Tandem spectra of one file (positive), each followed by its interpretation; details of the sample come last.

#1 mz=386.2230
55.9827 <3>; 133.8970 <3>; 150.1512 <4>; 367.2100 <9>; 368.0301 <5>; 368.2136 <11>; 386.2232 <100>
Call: Best ion formula, uncertain: C25H28N3O+. This scan alone may not settle the call. Retention time: 3.4 min.

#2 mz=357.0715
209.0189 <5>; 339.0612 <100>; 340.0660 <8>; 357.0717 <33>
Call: Losses from the precursor: H2O to 339.0612. Ranked ion formulas (unconfirmed): C14H19ClNaO7+ 0.59. The first would be C14H19ClO7 as [M+Na]+. Under C14H19ClNaO7+: main product ions: 339.0612 C14H17ClNaO6+, 209.0189 C5H11ClNaO5+. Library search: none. Retention time: 3.4 min.

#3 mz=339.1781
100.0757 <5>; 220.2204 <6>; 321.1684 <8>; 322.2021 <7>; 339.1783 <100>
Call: Best ion formula, uncertain: C16H28NaO6+. This scan alone may not settle the call. Retention time: 3.4 min.

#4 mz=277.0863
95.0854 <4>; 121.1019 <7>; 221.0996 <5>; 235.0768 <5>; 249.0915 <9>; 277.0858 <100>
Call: Best ion formula, uncertain: C18H13O3+. Retention time: 3.4 min.

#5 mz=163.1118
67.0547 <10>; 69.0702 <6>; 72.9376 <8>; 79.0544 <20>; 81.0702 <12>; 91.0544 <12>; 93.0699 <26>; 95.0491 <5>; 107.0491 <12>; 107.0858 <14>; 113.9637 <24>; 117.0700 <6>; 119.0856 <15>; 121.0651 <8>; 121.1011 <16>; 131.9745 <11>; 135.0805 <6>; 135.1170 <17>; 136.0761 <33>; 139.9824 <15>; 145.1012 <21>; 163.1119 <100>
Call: The ion is C11H15O+. Retention time: 3.5 min.
Peak assignments: 163.1119 = precursor; 145.1012 = C11H13+ (loss of H2O); 135.1170 = C10H15+ (loss of CO); 135.0805 = C9H11O+ (loss of C2H4); 121.1011 = C9H13+ (loss of C2H2O); 121.0651 = C8H9O+ (loss of C3H6); 119.0856 = C9H11+ (loss of C2H4O); 117.0700 = C9H9+ (loss of C2H6O); 107.0858 = C8H11+ (loss of C3H4O); 107.0491 = C7H7O+ (loss of C4H8); 95.0491 = C6H7O+ (loss of C5H8); 93.0699 = C7H9+ (loss of C4H6O); 91.0544 = C7H7+ (loss of C4H8O); 81.0702 = C6H9+ (loss of C5H6O); 79.0544 = C6H7+ (loss of C5H8O); 69.0702 = C5H9+ (loss of C6H6O); 67.0547 = C5H7+ (loss of C6H8O)

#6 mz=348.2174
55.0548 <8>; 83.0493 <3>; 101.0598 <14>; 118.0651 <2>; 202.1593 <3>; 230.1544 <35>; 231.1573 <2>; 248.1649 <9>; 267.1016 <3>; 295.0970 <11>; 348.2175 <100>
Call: Best ion formula, uncertain: C20H30NO4+. Retention time: 3.5 min.
Candidates for C20H30NO4 [M]+, with the chance of each: O=C(O)CCCCCCCC=Cc1cccc[n+]1CCCCC(=O)O (in silico) (13%); O=C(O)CCCCCCCC=Cc1ccc[n+](CCCCC(=O)O)c1 (in silico) (4%); not listed (83%)
Peak assignments: 348.2175 = precursor; 248.1649 = C15H22NO2+; 230.1544 = C15H20NO+; 202.1593 = C14H20N+; 118.0651 = C8H8N+; 101.0598 = C5H9O2+; 83.0493 = C5H7O+; 55.0548 = C4H7+

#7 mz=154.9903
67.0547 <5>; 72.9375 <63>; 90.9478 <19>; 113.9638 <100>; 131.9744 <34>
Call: Reads as inorganic or metal-containing ion. Retention time: 3.5 min.

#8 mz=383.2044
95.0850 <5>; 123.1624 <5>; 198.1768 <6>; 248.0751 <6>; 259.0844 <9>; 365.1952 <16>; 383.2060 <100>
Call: Best ion formula, uncertain: C18H32NaO7+. This scan alone may not settle the call. Retention time: 3.5 min.

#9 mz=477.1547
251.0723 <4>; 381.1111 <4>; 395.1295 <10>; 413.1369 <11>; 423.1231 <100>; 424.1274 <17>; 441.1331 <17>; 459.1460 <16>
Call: C27H25O8+; most likely C27H24O8 as [M+H]+. No structure assigned. Retention time: 3.6 min.
Peak assignments: 441.1331 = C27H21O6+ (loss of 2 H2O); 423.1231 = C27H19O5+ (loss of 3 H2O)

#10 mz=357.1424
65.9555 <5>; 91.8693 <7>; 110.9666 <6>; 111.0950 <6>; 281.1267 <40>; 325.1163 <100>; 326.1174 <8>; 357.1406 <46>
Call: C17H22N2NaO5+; most likely C17H22N2O5 as [M+Na]+. No structure assigned. Retention time: 3.6 min.
Peak assignments: 357.1406 = precursor; 325.1163 = C16H18N2NaO4+ (loss of CH4O); 281.1267 = C15H18N2NaO2+ (loss of C2H4O3)

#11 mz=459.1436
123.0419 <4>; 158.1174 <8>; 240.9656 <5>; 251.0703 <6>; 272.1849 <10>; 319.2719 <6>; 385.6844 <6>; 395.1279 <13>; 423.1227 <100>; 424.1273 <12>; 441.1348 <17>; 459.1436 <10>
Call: Best ion formula, uncertain: C27H23O7+. This ion alone may not settle the call. Retention time: 3.6 min.
Peak assignments: 459.1436 = precursor; 441.1348 = C27H21O6+ (loss of H2O); 423.1227 = C27H19O5+ (loss of 2 H2O); 395.1279 = C26H19O4+ (loss of CH2O2 + H2O); 251.0703 = C16H11O3+

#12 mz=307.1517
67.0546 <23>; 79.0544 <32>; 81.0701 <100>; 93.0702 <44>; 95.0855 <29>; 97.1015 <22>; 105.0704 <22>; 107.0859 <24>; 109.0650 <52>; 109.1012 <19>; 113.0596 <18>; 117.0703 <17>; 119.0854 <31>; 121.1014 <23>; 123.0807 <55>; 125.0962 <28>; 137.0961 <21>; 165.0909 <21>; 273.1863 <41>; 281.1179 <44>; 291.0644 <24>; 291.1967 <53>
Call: Best ion formula, uncertain: C15H24NaO5+. Retention time: 3.6 min.
Peak assignments: 165.0909 = C10H13O2+; 137.0961 = C9H13O+; 125.0962 = C8H13O+; 123.0807 = C8H11O+; 121.1014 = C9H13+; 119.0854 = C9H11+; 117.0703 = C9H9+; 113.0596 = C6H9O2+; 109.1012 = C8H13+; 109.0650 = C7H9O+; 107.0859 = C8H11+; 105.0704 = C8H9+; 97.1015 = C7H13+; 95.0855 = C7H11+; 93.0702 = C7H9+; 81.0701 = C6H9+; 79.0544 = C6H7+; 67.0546 = C5H7+

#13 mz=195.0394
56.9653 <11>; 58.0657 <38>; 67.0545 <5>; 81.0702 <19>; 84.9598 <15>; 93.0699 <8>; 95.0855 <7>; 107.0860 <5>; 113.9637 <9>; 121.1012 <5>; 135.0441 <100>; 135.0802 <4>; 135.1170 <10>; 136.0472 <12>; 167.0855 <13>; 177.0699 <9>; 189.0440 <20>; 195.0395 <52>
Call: No formula scored well. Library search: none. Retention time: 3.6 min.

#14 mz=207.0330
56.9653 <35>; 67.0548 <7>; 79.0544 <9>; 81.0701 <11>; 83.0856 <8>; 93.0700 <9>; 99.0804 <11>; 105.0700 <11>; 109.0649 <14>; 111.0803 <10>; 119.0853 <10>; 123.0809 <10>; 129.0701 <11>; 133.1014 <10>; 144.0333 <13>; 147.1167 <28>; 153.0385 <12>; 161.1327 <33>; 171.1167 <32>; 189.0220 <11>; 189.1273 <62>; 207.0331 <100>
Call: Losses from the precursor: H2O to 189.0220. Low-mass fragments fit 111.0803 C7H11O+, 109.0649 C7H9O+, 99.0804 C6H11O+, 83.0856 C6H11+, 81.0701 C6H9+, 79.0544 C6H7+. No formula scored well. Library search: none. Retention time: 3.6 min.

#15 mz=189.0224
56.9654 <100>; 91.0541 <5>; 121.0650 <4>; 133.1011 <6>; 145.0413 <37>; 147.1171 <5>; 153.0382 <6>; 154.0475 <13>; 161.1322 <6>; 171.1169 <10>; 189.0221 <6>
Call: No formula scored well. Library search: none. Retention time: 3.6 min.

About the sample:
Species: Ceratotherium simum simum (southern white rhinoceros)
Acquired on: Q Exactive
Study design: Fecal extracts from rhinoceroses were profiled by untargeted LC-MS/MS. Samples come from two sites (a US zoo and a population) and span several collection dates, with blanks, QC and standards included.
Extract: methanol-water (1:1)
Setting: zoo
Material: feces
Health: healthy
Method: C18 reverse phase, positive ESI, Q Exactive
Sex: female
Latitude and longitude as deposited: 32.88 N, 117.23 W
Data set: SD Zoo - Rhino fecal samples 2019
